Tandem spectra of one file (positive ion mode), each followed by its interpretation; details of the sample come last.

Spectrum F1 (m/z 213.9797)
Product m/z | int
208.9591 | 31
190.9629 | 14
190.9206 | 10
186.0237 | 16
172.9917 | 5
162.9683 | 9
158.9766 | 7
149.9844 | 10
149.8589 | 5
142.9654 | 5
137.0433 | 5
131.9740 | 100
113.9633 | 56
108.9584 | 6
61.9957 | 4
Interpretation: Likely inorganic or metal-containing ion. Eluted at 0.9 min.

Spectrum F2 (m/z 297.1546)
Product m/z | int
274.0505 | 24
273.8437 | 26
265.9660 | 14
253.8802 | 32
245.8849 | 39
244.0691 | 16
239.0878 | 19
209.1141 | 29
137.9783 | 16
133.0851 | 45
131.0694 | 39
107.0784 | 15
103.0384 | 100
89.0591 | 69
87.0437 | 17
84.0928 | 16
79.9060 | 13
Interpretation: Formula candidates: C12H25O8+ 0.23. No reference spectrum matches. Eluted at 2.7 min.

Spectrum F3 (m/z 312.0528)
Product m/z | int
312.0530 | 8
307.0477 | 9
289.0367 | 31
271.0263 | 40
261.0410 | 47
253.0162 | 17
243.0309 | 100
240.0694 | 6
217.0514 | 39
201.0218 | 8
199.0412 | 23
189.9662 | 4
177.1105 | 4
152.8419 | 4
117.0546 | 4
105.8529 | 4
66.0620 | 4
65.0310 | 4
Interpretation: Formula candidates: C16H11ClN3O2+ 0.25; C15H11N3O3P+ 0.10. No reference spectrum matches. Eluted at 3.2 min.

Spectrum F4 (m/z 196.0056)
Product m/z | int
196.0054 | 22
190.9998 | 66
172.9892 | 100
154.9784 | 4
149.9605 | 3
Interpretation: Probably not a sample metabolite as such: iron adduct ion, FeC7H10NO2+. Eluted at 6.0 min.

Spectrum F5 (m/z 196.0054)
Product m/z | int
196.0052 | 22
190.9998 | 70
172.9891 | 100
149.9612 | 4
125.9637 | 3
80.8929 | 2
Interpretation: Probably not a sample metabolite as such: iron adduct ion, FeC7H10NO2+. Eluted at 7.2 min.

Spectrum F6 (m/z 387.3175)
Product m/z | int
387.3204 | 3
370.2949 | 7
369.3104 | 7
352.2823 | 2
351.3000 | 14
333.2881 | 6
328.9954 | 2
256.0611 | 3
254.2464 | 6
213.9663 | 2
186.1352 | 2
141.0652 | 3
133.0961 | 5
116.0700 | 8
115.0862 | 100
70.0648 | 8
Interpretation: No confident formula. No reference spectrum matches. Eluted at 8.3 min.

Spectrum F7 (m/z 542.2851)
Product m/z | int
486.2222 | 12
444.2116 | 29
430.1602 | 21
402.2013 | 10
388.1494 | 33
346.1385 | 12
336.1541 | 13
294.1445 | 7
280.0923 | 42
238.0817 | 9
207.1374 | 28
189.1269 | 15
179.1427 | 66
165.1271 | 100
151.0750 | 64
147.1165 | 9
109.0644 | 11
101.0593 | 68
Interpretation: Mass differences fit C4H8 to 486.2222. Formula candidates: C29H40N3O7+ 0.27. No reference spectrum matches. Eluted at 8.5 min.

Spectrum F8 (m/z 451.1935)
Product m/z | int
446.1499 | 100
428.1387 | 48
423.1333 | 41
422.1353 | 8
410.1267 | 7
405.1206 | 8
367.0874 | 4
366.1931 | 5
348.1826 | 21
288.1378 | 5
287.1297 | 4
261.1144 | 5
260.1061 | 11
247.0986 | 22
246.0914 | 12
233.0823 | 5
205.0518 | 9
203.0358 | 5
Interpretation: Tentative composition C21H32NaO9+. This ion alone may not settle the call. Some main peaks are unassigned, so the spectrum may be mixed. Eluted at 9.4 min.

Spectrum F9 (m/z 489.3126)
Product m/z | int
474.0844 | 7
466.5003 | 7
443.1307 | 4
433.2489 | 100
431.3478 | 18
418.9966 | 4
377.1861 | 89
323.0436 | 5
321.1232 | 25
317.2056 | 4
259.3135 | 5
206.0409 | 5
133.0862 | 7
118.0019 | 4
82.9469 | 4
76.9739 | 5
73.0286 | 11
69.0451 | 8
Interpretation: Mass differences fit C4H8 to 433.2489. Formula candidates: C29H46O4P+ 0.36. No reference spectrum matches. Eluted at 10.9 min.

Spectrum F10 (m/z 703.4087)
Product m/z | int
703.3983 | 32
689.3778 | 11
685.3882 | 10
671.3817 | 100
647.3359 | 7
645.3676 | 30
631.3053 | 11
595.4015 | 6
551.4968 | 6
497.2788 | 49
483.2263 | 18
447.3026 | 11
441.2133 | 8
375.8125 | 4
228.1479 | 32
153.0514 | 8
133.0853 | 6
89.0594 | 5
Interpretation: Mass differences fit CH4O to 671.3817. No confident formula. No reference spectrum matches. Eluted at 11.9 min.

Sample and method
Instrument: LTQ Orbitrap Elite
Study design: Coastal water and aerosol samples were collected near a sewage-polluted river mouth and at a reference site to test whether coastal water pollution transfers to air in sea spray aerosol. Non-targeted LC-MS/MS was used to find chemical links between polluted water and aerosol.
Run type: blank
Title: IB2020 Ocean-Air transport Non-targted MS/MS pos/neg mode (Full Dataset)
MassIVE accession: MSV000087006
